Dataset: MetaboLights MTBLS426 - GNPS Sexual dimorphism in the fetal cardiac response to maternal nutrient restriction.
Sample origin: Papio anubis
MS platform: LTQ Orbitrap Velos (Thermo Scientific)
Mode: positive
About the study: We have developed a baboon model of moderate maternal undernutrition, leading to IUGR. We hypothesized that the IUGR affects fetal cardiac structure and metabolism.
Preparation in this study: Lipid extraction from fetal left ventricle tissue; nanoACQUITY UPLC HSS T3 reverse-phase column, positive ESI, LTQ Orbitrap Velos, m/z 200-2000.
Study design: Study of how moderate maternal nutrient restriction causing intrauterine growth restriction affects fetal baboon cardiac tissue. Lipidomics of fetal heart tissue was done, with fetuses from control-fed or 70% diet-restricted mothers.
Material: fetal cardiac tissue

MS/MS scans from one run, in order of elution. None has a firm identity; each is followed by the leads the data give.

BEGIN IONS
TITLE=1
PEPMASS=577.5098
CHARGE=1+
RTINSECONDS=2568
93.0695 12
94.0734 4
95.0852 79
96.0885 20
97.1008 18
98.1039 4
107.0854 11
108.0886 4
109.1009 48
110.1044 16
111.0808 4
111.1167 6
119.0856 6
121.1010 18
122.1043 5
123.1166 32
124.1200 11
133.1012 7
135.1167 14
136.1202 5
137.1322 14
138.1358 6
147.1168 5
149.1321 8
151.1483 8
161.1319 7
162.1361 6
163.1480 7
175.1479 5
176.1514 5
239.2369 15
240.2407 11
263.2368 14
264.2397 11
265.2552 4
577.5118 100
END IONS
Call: Small ions: 163.1480 C12H19+, 161.1319 C12H17+, 151.1483 C11H19+, 149.1321 C11H17+, 147.1168 C11H15+, 137.1322 C10H17+, 135.1167 C10H15+, 133.1012 C10H13+, 123.1166 C9H15+, 121.1010 C9H13+, 119.0856 C9H11+, 111.1167 C8H15+, 111.0808 C7H11O+, 109.1009 C8H13+, 107.0854 C8H11+, 97.1008 C7H13+, 95.0852 C7H11+, 93.0695 C7H9+. Tentative formulas, best first: C37H70O2P+ 0.50; C36H69N2OS+ 0.48. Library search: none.

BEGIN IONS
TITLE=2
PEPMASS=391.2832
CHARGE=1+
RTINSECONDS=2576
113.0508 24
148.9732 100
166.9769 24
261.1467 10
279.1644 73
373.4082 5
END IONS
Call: Likely formula C24H38O4 ([M+H]+, ion C24H39O4+). Much of the strong signal is not assigned to this ion.

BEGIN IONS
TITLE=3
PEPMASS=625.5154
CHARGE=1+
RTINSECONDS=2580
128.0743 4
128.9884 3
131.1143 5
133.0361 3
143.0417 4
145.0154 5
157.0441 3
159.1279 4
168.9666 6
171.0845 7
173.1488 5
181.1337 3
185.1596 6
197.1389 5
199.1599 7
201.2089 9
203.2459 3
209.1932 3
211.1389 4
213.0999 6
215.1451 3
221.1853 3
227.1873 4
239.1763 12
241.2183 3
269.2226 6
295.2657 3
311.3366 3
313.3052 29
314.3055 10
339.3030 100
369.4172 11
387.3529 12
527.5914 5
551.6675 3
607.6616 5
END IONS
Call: Likely formula C41H70O5 ([M+H-H2O]+, ion C41H69O4+). A better scan would help confirm this.
Fragment ions: 339.3030 C25H39+

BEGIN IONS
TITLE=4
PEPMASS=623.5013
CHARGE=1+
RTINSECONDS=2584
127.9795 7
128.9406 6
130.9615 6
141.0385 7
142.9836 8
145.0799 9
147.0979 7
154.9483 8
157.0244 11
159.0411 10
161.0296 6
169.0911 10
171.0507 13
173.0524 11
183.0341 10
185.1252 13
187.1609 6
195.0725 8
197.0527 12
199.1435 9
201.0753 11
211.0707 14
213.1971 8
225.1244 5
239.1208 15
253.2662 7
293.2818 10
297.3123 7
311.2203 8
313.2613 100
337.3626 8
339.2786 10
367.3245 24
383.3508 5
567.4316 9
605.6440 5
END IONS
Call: The ion is C41H67O4+. A better scan would help confirm this. Much of the strong signal is not assigned to this ion.

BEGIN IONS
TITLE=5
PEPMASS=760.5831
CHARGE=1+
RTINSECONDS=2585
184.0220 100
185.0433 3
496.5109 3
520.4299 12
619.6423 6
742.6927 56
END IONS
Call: Tentative composition C42H83NO8P+.

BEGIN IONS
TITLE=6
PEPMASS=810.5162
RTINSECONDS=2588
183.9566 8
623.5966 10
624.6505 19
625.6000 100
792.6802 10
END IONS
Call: Tentative composition C44H75NO10P+. What was isolated is the M+2 isotope of that ion.

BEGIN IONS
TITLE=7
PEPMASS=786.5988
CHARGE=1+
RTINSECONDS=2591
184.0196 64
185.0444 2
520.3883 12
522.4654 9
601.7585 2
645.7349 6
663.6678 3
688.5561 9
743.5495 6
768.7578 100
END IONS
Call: Tentative composition C44H85NO8P+. Much of the strong signal is not assigned to this ion.

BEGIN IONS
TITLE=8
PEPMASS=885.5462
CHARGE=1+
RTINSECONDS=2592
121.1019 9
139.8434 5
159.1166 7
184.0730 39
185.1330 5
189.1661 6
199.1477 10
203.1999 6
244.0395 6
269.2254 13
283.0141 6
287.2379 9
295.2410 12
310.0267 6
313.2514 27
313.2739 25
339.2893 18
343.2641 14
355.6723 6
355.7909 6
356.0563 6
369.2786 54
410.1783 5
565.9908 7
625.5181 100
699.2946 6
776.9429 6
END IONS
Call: Small ions: 159.1166 C12H15+, 121.1019 C9H13+. Formula: undetermined. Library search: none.

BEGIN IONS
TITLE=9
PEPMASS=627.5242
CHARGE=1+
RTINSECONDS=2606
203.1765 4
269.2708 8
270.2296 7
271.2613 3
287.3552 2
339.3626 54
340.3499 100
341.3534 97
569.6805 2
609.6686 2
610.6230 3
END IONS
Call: Tentative composition C41H69O4+. What was isolated is the M+2 isotope of that ion.

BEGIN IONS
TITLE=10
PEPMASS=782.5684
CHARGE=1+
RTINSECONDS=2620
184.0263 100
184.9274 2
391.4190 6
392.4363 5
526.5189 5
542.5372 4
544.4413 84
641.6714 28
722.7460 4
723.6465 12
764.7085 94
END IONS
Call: Tentative composition C44H81NO8P+. Much of the strong signal is not assigned to this ion.

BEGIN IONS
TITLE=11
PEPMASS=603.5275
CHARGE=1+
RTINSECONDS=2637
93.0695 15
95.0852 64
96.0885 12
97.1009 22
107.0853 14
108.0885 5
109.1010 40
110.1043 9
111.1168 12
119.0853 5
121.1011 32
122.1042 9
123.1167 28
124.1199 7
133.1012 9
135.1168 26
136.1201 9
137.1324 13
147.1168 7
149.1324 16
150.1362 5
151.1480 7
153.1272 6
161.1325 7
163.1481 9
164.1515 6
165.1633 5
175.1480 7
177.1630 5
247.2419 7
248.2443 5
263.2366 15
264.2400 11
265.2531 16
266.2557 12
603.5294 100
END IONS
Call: Small ions: 165.1633 C12H21+, 163.1481 C12H19+, 161.1325 C12H17+, 151.1480 C11H19+, 149.1324 C11H17+, 147.1168 C11H15+, 137.1324 C10H17+, 135.1168 C10H15+, 133.1012 C10H13+, 123.1167 C9H15+, 121.1011 C9H13+, 119.0853 C9H11+, 111.1168 C8H15+, 109.1010 C8H13+, 107.0853 C8H11+, 97.1009 C7H13+, 95.0852 C7H11+, 93.0695 C7H9+. Tentative formulas, best first: C34H71N2O6+ 0.18. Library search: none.

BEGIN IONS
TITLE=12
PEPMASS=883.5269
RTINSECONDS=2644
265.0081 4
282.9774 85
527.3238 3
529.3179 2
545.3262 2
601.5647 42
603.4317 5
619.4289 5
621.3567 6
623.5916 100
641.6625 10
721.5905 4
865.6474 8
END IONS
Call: Tentative composition C45H81NaO13P+. A better scan would help confirm this.
Fragment ions: 603.4317 C31H65NaO7P+

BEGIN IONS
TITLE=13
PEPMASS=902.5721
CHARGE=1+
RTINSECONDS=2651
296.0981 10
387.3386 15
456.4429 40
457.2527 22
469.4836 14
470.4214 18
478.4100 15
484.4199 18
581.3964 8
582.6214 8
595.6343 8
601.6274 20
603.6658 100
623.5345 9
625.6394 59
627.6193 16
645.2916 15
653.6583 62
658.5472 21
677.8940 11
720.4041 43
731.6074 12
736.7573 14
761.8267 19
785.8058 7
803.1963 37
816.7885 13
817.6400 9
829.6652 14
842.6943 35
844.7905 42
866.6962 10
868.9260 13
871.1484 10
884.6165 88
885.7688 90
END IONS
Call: Tentative composition C47H85NO13P+.

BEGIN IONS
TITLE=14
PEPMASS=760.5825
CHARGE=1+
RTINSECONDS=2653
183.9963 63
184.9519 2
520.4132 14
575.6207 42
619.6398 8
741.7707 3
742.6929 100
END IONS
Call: Tentative composition C42H83NO8P+. A better scan would help confirm this.

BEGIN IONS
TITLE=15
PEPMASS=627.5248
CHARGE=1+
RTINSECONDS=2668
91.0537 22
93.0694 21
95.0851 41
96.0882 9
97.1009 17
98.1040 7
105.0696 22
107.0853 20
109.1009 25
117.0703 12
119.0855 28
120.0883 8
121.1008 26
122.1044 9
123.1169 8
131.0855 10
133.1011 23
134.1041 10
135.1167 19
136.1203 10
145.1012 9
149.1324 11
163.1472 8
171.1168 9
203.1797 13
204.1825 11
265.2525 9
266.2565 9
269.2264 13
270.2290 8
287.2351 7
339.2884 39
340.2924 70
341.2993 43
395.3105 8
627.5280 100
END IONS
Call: Small ions: 171.1168 C13H15+, 163.1472 C12H19+, 149.1324 C11H17+, 145.1012 C11H13+, 135.1167 C10H15+, 133.1011 C10H13+, 131.0855 C10H11+, 123.1169 C9H15+, 121.1008 C9H13+, 119.0855 C9H11+, 117.0703 C9H9+, 109.1009 C8H13+, 107.0853 C8H11+, 105.0696 C8H9+, 97.1009 C7H13+, 95.0851 C7H11+, 93.0694 C7H9+, 91.0537 C7H7+. Often a marker: 91.0537 (benzyl or tropylium); isomers are possible. Formula: undetermined. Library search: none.

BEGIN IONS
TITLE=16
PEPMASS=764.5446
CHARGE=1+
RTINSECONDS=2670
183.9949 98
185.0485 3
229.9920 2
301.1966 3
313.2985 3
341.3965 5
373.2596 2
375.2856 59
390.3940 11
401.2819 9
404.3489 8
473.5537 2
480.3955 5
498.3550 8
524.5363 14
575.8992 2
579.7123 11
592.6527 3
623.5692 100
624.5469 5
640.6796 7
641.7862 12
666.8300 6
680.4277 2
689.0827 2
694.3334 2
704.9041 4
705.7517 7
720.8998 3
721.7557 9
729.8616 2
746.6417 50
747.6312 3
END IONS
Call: Tentative composition C40H79NO10P+. A better scan would help confirm this.
